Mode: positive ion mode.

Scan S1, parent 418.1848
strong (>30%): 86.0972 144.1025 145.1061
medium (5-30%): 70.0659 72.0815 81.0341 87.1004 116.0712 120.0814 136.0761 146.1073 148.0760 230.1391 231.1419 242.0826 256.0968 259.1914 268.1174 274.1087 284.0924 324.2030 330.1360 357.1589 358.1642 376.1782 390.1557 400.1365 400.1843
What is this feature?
Low-mass fragments fit 148.0760 C9H10NO+, 144.1025 C7H14NO2+, 136.0761 C8H10NO+, 120.0814 C8H10N+, 116.0712 C5H10NO2+, 86.0972 C5H12N+, 81.0341 C5H5O+, 72.0815 C4H10N+, 70.0659 C4H8N+. Elutes at 8.8 min.

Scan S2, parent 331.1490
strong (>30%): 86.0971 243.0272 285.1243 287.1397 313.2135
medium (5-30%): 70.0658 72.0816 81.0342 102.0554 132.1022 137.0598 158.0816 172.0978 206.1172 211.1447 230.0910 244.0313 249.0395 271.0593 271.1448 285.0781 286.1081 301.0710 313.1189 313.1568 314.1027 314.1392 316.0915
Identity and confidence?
Low-mass fragments fit 172.0978 C8H14NO3+, 158.0816 C7H12NO3+, 132.1022 C6H14NO2+, 102.0554 C4H8NO2+, 86.0971 C5H12N+, 81.0342 C5H5O+, 72.0816 C4H10N+, 70.0658 C4H8N+. Elutes at 8.8 min.

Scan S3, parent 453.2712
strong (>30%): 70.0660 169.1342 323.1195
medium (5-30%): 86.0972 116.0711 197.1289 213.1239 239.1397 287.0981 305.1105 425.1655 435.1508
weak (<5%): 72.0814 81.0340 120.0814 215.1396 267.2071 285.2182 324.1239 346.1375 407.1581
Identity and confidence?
Best ion formula, uncertain: C22H37N4O6+. Elutes at 8.8 min.

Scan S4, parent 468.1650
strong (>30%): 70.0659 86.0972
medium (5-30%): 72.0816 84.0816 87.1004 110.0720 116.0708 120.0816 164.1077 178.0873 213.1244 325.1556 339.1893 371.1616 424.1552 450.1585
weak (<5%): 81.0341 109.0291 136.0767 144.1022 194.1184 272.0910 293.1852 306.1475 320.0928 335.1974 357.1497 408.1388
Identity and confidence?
Low-mass fragments fit 164.1077 C10H14NO+, 120.0816 C8H10N+, 116.0708 C5H10NO2+, 110.0720 C5H8N3+, 86.0972 C5H12N+, 84.0816 C5H10N+, 72.0816 C4H10N+, 70.0659 C4H8N+. Elutes at 8.8 min.

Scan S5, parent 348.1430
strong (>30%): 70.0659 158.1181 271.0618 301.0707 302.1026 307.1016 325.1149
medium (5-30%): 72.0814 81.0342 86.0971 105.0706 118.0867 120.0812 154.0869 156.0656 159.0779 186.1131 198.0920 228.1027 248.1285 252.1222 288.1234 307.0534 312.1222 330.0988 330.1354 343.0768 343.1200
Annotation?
Mass differences fit C2H6O to 302.1026, C2H4O2 to 288.1234. Low-mass fragments fit 158.1181 C8H16NO2+, 154.0869 C8H12NO2+, 120.0812 C8H10N+, 118.0867 C5H12NO2+, 105.0706 C8H9+, 86.0971 C5H12N+, 81.0342 C5H5O+, 72.0814 C4H10N+, 70.0659 C4H8N+. Elutes at 8.8 min.

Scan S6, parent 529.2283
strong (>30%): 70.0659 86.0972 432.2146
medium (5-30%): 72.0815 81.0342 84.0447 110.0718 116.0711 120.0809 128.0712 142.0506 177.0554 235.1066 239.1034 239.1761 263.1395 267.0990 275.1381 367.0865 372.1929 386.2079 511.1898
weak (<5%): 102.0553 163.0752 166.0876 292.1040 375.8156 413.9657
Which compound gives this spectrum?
Low-mass fragments fit 142.0506 C6H8NO3+, 128.0712 C6H10NO2+, 120.0809 C8H10N+, 116.0711 C5H10NO2+, 110.0718 C5H8N3+, 86.0972 C5H12N+, 84.0447 C4H6NO+, 81.0342 C5H5O+, 72.0815 C4H10N+, 70.0659 C4H8N+. Elutes at 8.8 min.

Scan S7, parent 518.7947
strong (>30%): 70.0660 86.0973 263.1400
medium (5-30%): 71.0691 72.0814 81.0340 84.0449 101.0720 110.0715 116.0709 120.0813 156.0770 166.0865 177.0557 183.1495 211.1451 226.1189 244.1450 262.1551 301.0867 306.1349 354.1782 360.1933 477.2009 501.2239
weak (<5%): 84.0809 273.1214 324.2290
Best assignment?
Low-mass fragments fit 156.0770 C6H10N3O2+, 120.0813 C8H10N+, 116.0709 C5H10NO2+, 110.0715 C5H8N3+, 86.0973 C5H12N+, 84.0449 C4H6NO+, 81.0340 C5H5O+, 72.0814 C4H10N+. Elutes at 8.8 min.

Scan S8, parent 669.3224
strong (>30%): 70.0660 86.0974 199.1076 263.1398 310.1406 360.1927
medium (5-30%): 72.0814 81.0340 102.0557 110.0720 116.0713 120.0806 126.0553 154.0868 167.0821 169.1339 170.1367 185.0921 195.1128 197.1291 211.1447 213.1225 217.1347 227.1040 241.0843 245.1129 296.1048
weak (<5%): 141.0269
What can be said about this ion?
Low-mass fragments fit 169.1339 C9H17N2O+, 167.0821 C8H11N2O2+, 154.0868 C8H12NO2+, 126.0553 C6H8NO2+, 116.0713 C5H10NO2+, 110.0720 C5H8N3+, 102.0557 C4H8NO2+, 86.0974 C5H12N+, 81.0340 C5H5O+, 72.0814 C4H10N+, 70.0660 C4H8N+. Elutes at 8.8 min.

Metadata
Source given for the study: cereal vinegar sediment (food)
MS platform: Q Exactive HF-X
Method: positive mode, HSS T3, Q Exactive HF-X
Extract: 80% methanol
Material: cereal vinegar sediment
Dataset: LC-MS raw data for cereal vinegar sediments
Keywords: cereal vinegar sediment, LC-MS
Accession: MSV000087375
